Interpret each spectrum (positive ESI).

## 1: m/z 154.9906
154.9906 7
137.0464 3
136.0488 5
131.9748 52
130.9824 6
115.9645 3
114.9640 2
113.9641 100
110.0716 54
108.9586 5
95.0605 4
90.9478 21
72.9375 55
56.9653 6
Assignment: Likely inorganic or metal-containing ion. (p = 0.80). Observed at 29 s.

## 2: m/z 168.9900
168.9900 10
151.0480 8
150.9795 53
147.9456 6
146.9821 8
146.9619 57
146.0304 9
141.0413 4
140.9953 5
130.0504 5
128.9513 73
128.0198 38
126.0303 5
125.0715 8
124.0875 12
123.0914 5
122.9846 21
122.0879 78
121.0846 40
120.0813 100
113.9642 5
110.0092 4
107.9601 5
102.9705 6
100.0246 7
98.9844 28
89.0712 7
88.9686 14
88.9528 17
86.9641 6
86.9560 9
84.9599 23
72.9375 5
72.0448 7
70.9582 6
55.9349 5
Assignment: Neutral losses: H2O to 150.9795, CH2O2 to 122.9846. Observed at 32 s.

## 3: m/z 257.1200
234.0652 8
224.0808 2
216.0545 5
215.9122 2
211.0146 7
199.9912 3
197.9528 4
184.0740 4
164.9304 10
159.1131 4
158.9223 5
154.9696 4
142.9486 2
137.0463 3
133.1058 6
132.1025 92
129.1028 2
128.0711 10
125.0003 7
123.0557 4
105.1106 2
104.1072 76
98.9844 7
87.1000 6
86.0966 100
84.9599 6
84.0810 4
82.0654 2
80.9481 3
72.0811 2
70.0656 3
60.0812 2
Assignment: Unknown. Observed at 24 s.

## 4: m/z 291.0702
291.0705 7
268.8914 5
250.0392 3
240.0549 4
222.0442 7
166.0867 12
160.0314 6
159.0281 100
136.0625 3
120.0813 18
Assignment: Likely Inosine, O=c1nc[nH]c2c1ncn2C1OC(CO)C(O)C1O (C10H12N4O5, [M+Na]+). (p = 0.74). Observed at 30 s.
Peaks: 291.0705 = C10H12N4NaO5+ precursor; 166.0867 = C9H12NO2+ (CN3NaO3 lost); 159.0281 = C5H4N4NaO+ (C5H8O4 lost); 120.0813 = C8H10N+ (C2H2N3NaO5 lost)
Chance of each structure for C10H12N4O5 [M+Na]+: Inosine, O=c1nc[nH]c2c1ncn2C1OC(CO)C(O)C1O 0.74; something else 0.26

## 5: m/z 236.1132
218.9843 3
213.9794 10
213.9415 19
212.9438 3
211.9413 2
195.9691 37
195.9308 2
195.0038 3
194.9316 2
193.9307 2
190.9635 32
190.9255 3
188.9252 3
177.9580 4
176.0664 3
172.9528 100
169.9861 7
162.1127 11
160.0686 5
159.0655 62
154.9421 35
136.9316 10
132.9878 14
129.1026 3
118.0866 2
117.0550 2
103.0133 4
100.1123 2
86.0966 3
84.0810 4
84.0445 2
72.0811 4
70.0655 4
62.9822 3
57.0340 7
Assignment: Composition C9H18NO6+; not identified further. Much of the strong signal is not assigned to this ion. Observed at 26 s.

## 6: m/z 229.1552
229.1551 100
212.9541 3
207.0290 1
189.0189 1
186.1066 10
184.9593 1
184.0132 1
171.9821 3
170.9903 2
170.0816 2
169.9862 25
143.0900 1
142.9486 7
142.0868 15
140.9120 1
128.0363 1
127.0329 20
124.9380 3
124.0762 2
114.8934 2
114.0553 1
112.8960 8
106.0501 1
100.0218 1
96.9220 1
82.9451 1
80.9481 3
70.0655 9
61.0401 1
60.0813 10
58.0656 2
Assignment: Ion formula probably C11H21N2O3+. This scan alone may not settle the call. Observed at 18 s.

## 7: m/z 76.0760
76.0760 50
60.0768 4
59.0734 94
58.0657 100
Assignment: Likely Trimethylamine N-oxide, C[N+](C)(C)[O-] (C3H9NO, [M+H]+). Class: Organonitrogen compounds. (p = 0.79). Observed at 17 s.
Peaks: 76.0760 = C3H10NO+ precursor; 58.0657 = C3H8N+ (H2O lost)
Chance of each structure for C3H9NO [M+H]+: Trimethylamine N-oxide, C[N+](C)(C)[O-] 0.79; something else 0.21

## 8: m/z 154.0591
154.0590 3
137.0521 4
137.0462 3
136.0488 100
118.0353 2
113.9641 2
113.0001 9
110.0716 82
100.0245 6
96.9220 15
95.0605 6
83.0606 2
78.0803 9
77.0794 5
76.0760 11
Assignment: Ion formula probably C4H9N3NaO2+. This ion alone may not settle the call. Observed at 18 s.

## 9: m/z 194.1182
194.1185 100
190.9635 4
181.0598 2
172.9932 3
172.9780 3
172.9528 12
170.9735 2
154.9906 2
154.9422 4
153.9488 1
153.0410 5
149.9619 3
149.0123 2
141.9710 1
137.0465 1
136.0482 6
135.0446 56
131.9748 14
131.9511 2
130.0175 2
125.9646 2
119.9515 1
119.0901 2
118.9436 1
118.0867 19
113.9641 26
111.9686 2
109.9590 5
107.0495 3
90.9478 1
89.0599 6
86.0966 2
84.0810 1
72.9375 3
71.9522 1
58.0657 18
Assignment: Likely formula C11H15NO2 ([M+H]+, ion C11H16NO2+). (p = 0.76). Observed at 29 s.
Peaks: 194.1185 = C11H16NO2+ precursor; 135.0446 = C8H7O2+ (C3H9N lost); 118.0867 = C5H12NO2+ (C6H4 lost); 107.0495 = C7H7O+ (C4H9NO lost); 58.0657 = C3H8N+ (C8H8O2 lost)

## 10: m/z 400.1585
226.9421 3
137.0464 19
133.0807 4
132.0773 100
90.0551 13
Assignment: By mass alone: 137.0464 C5H5N4O+, 90.0551 C3H8NO2+. Observed at 25 s.

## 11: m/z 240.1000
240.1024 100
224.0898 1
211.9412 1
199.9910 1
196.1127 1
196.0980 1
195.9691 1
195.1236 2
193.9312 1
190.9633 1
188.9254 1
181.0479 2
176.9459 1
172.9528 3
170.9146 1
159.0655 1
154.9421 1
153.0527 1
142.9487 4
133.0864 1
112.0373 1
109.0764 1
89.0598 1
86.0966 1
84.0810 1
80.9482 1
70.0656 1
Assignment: By mass alone: 159.0655 C7H11O4+, 133.0864 C6H13O3+, 109.0764 C6H9N2+, 89.0598 C4H9O2+, 86.0966 C5H12N+, 84.0810 C5H10N+, 70.0656 C4H8N+. Observed at 31 s.

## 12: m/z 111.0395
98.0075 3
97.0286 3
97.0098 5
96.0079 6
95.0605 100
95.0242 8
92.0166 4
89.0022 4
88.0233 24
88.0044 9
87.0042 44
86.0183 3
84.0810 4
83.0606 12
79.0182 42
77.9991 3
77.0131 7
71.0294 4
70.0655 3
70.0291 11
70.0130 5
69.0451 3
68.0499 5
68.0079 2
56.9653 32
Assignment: No confident match or formula. Observed at 21 s.

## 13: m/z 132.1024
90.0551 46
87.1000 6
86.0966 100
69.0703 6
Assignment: [M+H]+ of C6H13NO2; a weak lead is Leucine, CC(C)CC(N)C(=O)O or something close to it. Class: Carboxylic acids and derivatives. (p = 0.55). Observed at 21 s.
Peaks: 90.0551 = C3H8NO2+ (C3H6 lost); 86.0966 = C5H12N+ (CH2O2 lost); 69.0703 = C5H9+ (CH5NO2 lost)
Chance of each structure for C6H13NO2 [M+H]+: Leucine, CC(C)CC(N)C(=O)O 0.55; Isoleucine, CCC(C)C(N)C(=O)O 0.06; something else 0.39

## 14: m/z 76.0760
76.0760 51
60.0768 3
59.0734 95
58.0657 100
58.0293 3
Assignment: Likely Trimethylamine N-oxide, C[N+](C)(C)[O-] (C3H9NO, [M+H]+). Class: Organonitrogen compounds. (p = 0.90). Observed at 30 s.
Peaks: 76.0760 = C3H10NO+ precursor; 58.0657 = C3H8N+ (H2O lost)
Chance of each structure for C3H9NO [M+H]+: Trimethylamine N-oxide, C[N+](C)(C)[O-] 0.90; something else 0.10

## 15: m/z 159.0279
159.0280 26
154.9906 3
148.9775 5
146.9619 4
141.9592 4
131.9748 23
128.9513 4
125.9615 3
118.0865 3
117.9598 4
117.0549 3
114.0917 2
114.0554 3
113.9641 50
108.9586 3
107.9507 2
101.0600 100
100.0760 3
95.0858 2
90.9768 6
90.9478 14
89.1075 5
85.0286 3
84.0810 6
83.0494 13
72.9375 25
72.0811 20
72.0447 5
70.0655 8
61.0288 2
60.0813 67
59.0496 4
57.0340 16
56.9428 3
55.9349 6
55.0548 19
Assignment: Likely inorganic or metal-containing ion. (p = 0.80). Observed at 26 s.

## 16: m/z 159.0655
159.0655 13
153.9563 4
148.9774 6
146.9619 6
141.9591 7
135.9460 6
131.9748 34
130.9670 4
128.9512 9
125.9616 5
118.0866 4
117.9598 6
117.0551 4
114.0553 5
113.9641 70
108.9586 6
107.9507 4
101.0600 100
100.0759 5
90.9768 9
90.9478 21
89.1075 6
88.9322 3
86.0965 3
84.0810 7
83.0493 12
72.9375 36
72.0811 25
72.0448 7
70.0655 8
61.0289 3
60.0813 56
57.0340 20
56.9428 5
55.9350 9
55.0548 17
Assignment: Composition C7H11O4+; not identified further. Possibly formed in the source. Much of the strong signal is not assigned to this ion. Observed at 28 s.

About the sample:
Source: Mus musculus
Mass spectrometer: Q Exactive
Study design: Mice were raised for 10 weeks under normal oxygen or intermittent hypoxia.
Sample metadata: material: aorta
Dataset: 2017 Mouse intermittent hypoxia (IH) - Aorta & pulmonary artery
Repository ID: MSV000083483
